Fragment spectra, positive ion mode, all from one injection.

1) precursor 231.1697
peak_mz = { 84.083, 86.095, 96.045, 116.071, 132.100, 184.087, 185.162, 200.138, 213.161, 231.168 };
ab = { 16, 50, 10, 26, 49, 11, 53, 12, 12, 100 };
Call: By mass alone: 116.071 C5H10NO2+, 86.095 C5H12N+. Possible markers: 86.095 (leucine or isoleucine immonium). No formula scored well. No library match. Retention time: 0.8 min.

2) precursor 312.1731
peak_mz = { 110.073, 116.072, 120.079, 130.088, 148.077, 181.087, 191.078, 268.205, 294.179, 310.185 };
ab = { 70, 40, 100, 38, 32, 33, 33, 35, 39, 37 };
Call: No formula scored well. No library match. Retention time: 1.1 min.

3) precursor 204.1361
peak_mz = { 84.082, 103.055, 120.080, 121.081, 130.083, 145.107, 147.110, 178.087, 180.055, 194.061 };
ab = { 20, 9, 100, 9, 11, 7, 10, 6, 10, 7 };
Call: By mass alone: 120.080 C8H10N+, 84.082 C5H10N+. Possible markers: 120.080 (phenylalanine immonium), 84.082 (lysine or pipecolate immonium). No formula scored well. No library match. Retention time: 0.8 min.

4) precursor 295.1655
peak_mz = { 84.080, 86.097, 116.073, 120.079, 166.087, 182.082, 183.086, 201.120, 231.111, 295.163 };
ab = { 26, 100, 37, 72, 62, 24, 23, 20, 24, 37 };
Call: C15H23N2O4+; most likely C15H22N2O4 as [M+H]+. No structure assigned. Retention time: 0.9 min.

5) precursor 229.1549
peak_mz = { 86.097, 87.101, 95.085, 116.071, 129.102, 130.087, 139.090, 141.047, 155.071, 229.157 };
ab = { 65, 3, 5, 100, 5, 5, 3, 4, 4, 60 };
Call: By mass alone: 116.071 C5H10NO2+, 86.097 C5H12N+. Possible markers: 86.097 (leucine or isoleucine immonium). Formula candidates: C11H21N2O3+ (48% of fragment height). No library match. Retention time: 1.0 min.

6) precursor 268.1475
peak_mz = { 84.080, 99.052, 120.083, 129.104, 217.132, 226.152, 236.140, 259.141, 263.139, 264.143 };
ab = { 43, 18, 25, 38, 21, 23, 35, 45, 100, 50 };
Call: By mass alone: 84.080 C5H10N+. Possible markers: 84.080 (lysine or pipecolate immonium). No formula scored well. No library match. Retention time: 1.1 min.

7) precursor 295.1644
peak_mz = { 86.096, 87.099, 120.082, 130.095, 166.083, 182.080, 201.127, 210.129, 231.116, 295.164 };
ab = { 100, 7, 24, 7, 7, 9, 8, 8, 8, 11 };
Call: Tentatively H-Leu-Tyr-OH, CC(C)CC(N)C(=O)NC(Cc1ccc(O)cc1)C(=O)O or a related isomer (C15H22N2O4, [M+H]+). Likely class: Carboxylic acids and derivatives. Retention time: 0.9 min.
Ranked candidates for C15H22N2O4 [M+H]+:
0.23 H-Leu-Tyr-OH, CC(C)CC(N)C(=O)NC(Cc1ccc(O)cc1)C(=O)O
0.06 Ile-Tyr, CCC(C)C(N)C(=O)NC(Cc1ccc(O)cc1)C(=O)O
0.71 none of these
Peak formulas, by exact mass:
86.096 = C5H12N+
182.080 = C9H12NO3+
201.127 = C14H17O+ (CH6N2O3 lost)
295.164 = C15H23N2O4+ precursor

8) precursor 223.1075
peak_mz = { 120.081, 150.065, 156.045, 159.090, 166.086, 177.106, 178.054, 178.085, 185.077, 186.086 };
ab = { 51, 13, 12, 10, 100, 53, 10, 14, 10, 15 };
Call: Tentatively Glycyl-phenylalanine, NCC(=O)NC(Cc1ccccc1)C(=O)O or a related isomer (C11H14N2O3, [M+H]+). Retention time: 0.8 min.
Ranked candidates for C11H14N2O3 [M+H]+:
0.33 Glycyl-phenylalanine, NCC(=O)NC(Cc1ccccc1)C(=O)O
0.67 none of these
Peak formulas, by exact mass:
120.081 = C8H10N+
159.090 = C10H11N2+ (CH2O2 + H2O lost)
166.086 = C9H12NO2+ (C2H3NO lost)
178.085 = C10H12NO2+ (CH3NO lost)

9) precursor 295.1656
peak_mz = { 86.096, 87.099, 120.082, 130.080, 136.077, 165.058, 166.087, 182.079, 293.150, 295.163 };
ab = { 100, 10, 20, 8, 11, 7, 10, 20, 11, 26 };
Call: Tentatively H-Leu-Tyr-OH, CC(C)CC(N)C(=O)NC(Cc1ccc(O)cc1)C(=O)O or a related isomer (C15H22N2O4, [M+H]+). This scan alone may not settle the call. Retention time: 1.2 min.
Ranked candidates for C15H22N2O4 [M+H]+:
0.31 H-Leu-Tyr-OH, CC(C)CC(N)C(=O)NC(Cc1ccc(O)cc1)C(=O)O
0.10 Ile-Tyr, CCC(C)C(N)C(=O)NC(Cc1ccc(O)cc1)C(=O)O
0.59 none of these
Peak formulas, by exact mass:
86.096 = C5H12N+
295.163 = C15H23N2O4+ precursor

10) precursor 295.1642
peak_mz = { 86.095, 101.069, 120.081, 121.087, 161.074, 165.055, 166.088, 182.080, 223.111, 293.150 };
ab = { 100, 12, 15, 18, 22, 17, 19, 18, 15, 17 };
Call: Tentatively Ile-Tyr, CCC(C)C(N)C(=O)NC(Cc1ccc(O)cc1)C(=O)O or a related isomer (C15H22N2O4, [M+H]+). Retention time: 1.2 min.
Ranked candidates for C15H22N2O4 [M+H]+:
0.16 H-Leu-Tyr-OH, CC(C)CC(N)C(=O)NC(Cc1ccc(O)cc1)C(=O)O
0.09 Ile-Tyr, CCC(C)C(N)C(=O)NC(Cc1ccc(O)cc1)C(=O)O
0.75 none of these
Peak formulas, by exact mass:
86.095 = C5H12N+
120.081 = C8H10N+
165.055 = C9H9O3+
182.080 = C9H12NO3+

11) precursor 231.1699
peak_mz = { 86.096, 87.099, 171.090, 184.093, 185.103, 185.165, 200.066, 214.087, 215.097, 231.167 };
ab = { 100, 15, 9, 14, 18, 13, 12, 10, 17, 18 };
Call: C11H23N2O3+; most likely C11H22N2O3 as [M+H]+. No structure assigned. Retention time: 0.8 min.
Peak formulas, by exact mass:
86.096 = C5H12N+
185.165 = C10H21N2O+ (CH2O2 lost)
231.167 = C11H23N2O3+ precursor

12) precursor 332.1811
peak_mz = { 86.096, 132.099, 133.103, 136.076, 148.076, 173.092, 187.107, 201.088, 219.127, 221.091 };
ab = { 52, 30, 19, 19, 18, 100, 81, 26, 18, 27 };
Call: Ion formula probably C14H26N3O6+. Retention time: 1.0 min.
Ranked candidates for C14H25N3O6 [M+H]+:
0.19 Glu-Ala-Leu, CC(C)CC(NC(=O)C(C)NC(=O)C(N)CCC(=O)O)C(=O)O
0.10 Ala-Glu-Ile, CCC(C)C(NC(=O)C(CCC(=O)O)NC(=O)C(C)N)C(=O)O
0.07 Glu-Ala-Ile, CCC(C)C(NC(=O)C(C)NC(=O)C(N)CCC(=O)O)C(=O)O
0.64 none of these
Peak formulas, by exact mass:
86.096 = C5H12N+
148.076 = C9H10NO+
173.092 = C7H13N2O3+
187.107 = C8H15N2O3+
201.088 = C8H13N2O4+
221.091 = C11H13N2O3+

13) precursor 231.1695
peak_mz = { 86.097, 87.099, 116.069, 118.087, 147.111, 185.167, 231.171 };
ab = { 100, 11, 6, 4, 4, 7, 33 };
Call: Likely ValylIsoleucine, CCC(C)C(NC(=O)C(N)C(C)C)C(=O)O or a close isomer (C11H22N2O3, [M+H]+). Likely class: Carboxylic acids and derivatives. This scan alone may not settle the call. Retention time: 0.9 min.
Peak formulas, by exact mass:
86.097 = C5H12N+
231.171 = C11H23N2O3+ precursor

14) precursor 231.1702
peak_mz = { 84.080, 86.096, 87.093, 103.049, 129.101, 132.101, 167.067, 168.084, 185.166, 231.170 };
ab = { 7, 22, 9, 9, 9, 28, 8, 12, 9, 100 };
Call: C11H23N2O3+; most likely C11H22N2O3 as [M+H]+. No structure assigned. Likely class: Carboxylic acids and derivatives. Retention time: 1.0 min.
Ranked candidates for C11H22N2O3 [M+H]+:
0.10 Valylleucine, CC(C)CC(NC(=O)C(N)C(C)C)C(=O)O
0.07 2-(5-aminopentanoylamino)-4-methylpentanoic acid, CC(C)CC(NC(=O)CCCCN)C(=O)O
0.83 none of these
Peak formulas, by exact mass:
84.080 = C5H10N+
86.096 = C5H12N+
87.093 = C4H11N2+
103.049 = C3H7N2O2+
129.101 = C6H13N2O+
132.101 = C6H14NO2+ (C5H9NO lost)
185.166 = C10H21N2O+ (CH2O2 lost)
231.170 = C11H23N2O3+ precursor

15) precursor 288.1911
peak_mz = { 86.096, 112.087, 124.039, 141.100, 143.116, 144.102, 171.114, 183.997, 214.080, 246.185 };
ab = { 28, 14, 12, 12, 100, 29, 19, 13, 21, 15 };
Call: Ion formula probably C13H26N3O4+. Retention time: 0.9 min.
Ranked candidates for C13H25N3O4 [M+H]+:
0.15 Gly-Ile-Val, CCC(C)C(NC(=O)CN)C(=O)NC(C(=O)O)C(C)C
0.06 Gly-Leu-Val, CC(C)CC(NC(=O)CN)C(=O)NC(C(=O)O)C(C)C
0.79 none of these
Peak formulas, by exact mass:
86.096 = C5H12N+
112.087 = C5H10N3+
124.039 = C6H6NO2+
143.116 = C7H15N2O+
144.102 = C7H14NO2+
171.114 = C8H15N2O2+

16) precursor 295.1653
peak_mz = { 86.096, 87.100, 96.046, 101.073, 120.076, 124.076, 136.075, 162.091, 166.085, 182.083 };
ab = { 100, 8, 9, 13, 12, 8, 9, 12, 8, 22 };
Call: Tentatively H-Leu-Tyr-OH, CC(C)CC(N)C(=O)NC(Cc1ccc(O)cc1)C(=O)O or a related isomer (C15H22N2O4, [M+H]+). Retention time: 1.2 min.
Ranked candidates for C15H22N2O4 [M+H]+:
0.38 H-Leu-Tyr-OH, CC(C)CC(N)C(=O)NC(Cc1ccc(O)cc1)C(=O)O
0.12 Ile-Tyr, CCC(C)C(N)C(=O)NC(Cc1ccc(O)cc1)C(=O)O
0.50 none of these
Peak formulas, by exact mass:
86.096 = C5H12N+
124.076 = C7H10NO+
136.075 = C8H10NO+
162.091 = C10H12NO+
166.085 = C9H12NO2+
182.083 = C12H10N2+•

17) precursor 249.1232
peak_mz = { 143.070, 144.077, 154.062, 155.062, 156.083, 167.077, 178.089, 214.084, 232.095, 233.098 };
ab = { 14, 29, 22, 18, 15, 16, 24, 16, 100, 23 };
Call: C13H17N2O3+; most likely C13H16N2O3 as [M+H]+. No structure assigned. Retention time: 1.0 min.
Peak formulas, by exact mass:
143.070 = C7H11O3+
154.062 = C8H10O3+•
214.084 = C13H12NO2+ (H2O + NH3 lost)
232.095 = C13H14NO3+ (NH3 lost)

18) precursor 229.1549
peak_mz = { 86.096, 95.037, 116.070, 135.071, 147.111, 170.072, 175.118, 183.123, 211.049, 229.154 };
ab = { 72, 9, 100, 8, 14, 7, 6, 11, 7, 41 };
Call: C11H21N2O3+; most likely C11H20N2O3 as [M+H]+. No structure assigned. Retention time: 0.9 min.
Ranked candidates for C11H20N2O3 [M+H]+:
0.15 H-Ile-Pro-OH, CCC(C)C(N)C(=O)N1CCCC1C(=O)O
0.08 Leucylproline, CC(C)CC(N)C(=O)N1CCCC1C(=O)O
0.77 none of these
Peak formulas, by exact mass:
86.096 = C5H12N+
116.070 = C5H10NO2+
229.154 = C11H21N2O3+ precursor

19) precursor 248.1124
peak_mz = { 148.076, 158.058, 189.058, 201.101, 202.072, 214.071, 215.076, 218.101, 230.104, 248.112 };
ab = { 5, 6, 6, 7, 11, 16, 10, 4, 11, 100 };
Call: Neutral losses: CH2O to 218.101, C2H6O to 202.072. No formula scored well. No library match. Retention time: 0.9 min.

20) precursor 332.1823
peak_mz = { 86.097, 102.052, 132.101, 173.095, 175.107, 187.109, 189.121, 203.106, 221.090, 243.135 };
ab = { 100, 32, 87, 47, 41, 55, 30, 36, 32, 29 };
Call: Ion formula probably C14H26N3O6+. This scan alone may not settle the call. Retention time: 1.0 min.
Ranked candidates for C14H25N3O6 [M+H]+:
0.10 Ala-Glu-Ile, CCC(C)C(NC(=O)C(CCC(=O)O)NC(=O)C(C)N)C(=O)O
0.09 Glu-Ala-Leu, CC(C)CC(NC(=O)C(C)NC(=O)C(N)CCC(=O)O)C(=O)O
0.05 Glu-Ala-Ile, CCC(C)C(NC(=O)C(C)NC(=O)C(N)CCC(=O)O)C(=O)O
0.05 Ile-Glu-Ala, CCC(C)C(N)C(=O)NC(CCC(=O)O)C(=O)NC(C)C(=O)O
0.71 none of these
Peak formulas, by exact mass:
86.097 = C5H12N+
132.101 = C6H14NO2+
173.095 = C12H13O+
175.107 = C7H15N2O3+
187.109 = C11H13N3+•
203.106 = C13H15O2+
221.090 = C11H13N2O3+
243.135 = C14H17N3O+•

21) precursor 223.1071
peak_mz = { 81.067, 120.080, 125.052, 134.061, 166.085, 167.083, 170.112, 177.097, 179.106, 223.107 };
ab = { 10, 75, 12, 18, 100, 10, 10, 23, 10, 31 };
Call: Tentatively Glycyl-phenylalanine, NCC(=O)NC(Cc1ccccc1)C(=O)O or a related isomer (C11H14N2O3, [M+H]+). Retention time: 0.9 min.
Ranked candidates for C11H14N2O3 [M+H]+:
0.56 Glycyl-phenylalanine, NCC(=O)NC(Cc1ccccc1)C(=O)O
0.05 2-(methylcarbamoylamino)-3-phenylpropanoic acid, CNC(=O)NC(Cc1ccccc1)C(=O)O
0.39 none of these
Peak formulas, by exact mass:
120.080 = C8H10N+
166.085 = C9H12NO2+ (C2H3NO lost)
223.107 = C11H15N2O3+ precursor

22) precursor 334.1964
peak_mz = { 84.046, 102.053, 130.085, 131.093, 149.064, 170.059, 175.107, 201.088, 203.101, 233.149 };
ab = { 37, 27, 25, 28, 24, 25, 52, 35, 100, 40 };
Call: Formula candidates: C14H28N3O6+ (72% of fragment height). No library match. Retention time: 1.1 min.

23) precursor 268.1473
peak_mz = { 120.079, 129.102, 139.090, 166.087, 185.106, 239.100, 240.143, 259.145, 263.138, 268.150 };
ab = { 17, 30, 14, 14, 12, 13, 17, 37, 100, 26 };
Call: No formula scored well. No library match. Retention time: 1.1 min.

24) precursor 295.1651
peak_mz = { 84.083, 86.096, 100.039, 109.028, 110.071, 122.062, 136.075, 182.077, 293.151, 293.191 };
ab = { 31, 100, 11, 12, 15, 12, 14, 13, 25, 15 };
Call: C15H23N2O4+; most likely C15H22N2O4 as [M+H]+. No structure assigned. Retention time: 1.1 min.
Ranked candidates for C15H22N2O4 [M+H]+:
0.14 H-Leu-Tyr-OH, CC(C)CC(N)C(=O)NC(Cc1ccc(O)cc1)C(=O)O
0.07 Ile-Tyr, CCC(C)C(N)C(=O)NC(Cc1ccc(O)cc1)C(=O)O
0.79 none of these
Peak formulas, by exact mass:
86.096 = C5H12N+
100.039 = C4H6NO2+
109.028 = C6H5O2+
136.075 = C8H10NO+

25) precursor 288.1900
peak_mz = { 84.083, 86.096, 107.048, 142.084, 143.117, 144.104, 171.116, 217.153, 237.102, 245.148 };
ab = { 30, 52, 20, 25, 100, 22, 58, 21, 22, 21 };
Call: Ion formula probably C13H26N3O4+. This scan alone may not settle the call. Much of the strong signal is not assigned to this ion. Retention time: 0.9 min.

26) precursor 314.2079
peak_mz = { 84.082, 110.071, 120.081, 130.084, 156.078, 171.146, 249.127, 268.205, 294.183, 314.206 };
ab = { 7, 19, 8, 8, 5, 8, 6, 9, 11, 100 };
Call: Ion formula probably C15H28N3O4+. This scan alone may not settle the call. Retention time: 1.1 min.

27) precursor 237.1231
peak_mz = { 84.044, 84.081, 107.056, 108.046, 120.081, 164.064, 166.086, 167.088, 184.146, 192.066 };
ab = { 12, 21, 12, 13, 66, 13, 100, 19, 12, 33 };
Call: C12H17N2O3+; most likely C12H16N2O3 as [M+H]+. No structure assigned. Retention time: 0.8 min.
Ranked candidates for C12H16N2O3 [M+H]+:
0.23 Ala-phe, CC(N)C(=O)NC(Cc1ccccc1)C(=O)O
0.18 beta-Ala-Phe, NCCC(=O)NC(Cc1ccccc1)C(=O)O
0.59 none of these
Peak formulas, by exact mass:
84.044 = C4H6NO+
84.081 = C5H10N+
120.081 = C8H10N+
166.086 = C9H12NO2+ (C3H5NO lost)
192.066 = C10H10NO3+ (C2H7N lost)

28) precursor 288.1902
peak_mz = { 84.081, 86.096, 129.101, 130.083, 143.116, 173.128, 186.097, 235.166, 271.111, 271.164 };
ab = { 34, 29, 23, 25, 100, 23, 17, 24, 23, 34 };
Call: Ion formula probably C13H26N3O4+. Retention time: 0.9 min.
Ranked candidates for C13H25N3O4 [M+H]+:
0.14 Gly-Ile-Val, CCC(C)C(NC(=O)CN)C(=O)NC(C(=O)O)C(C)C
0.12 Gly-Leu-Val, CC(C)CC(NC(=O)CN)C(=O)NC(C(=O)O)C(C)C
0.74 none of these
Peak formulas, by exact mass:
84.081 = C5H10N+
86.096 = C5H12N+
129.101 = C6H13N2O+
143.116 = C7H15N2O+
173.128 = C8H17N2O2+
235.166 = C10H23N2O4+ (C3H3N lost)
271.164 = C13H23N2O4+ (NH3 lost)

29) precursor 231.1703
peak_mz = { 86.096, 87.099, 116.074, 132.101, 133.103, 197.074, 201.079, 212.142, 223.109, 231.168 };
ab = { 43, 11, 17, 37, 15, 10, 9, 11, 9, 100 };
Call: C11H23N2O3+; most likely C11H22N2O3 as [M+H]+. No structure assigned. Retention time: 1.1 min.

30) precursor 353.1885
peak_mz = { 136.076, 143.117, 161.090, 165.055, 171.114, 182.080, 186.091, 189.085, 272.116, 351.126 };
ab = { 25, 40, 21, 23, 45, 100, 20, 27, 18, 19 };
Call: By mass alone: 161.090 C6H13N2O3+, 136.076 C8H10NO+. Possible markers: 136.076 (tyrosine immonium). No formula scored well. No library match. Retention time: 1.2 min.

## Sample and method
Source: Homo sapiens
Mass spectrometer: maXis
Clinical group: healthy
Extract: methanol-water (1:1)
Material: feces
Method: reverse phase C18, ESI positive, maXis II
Project: twin study
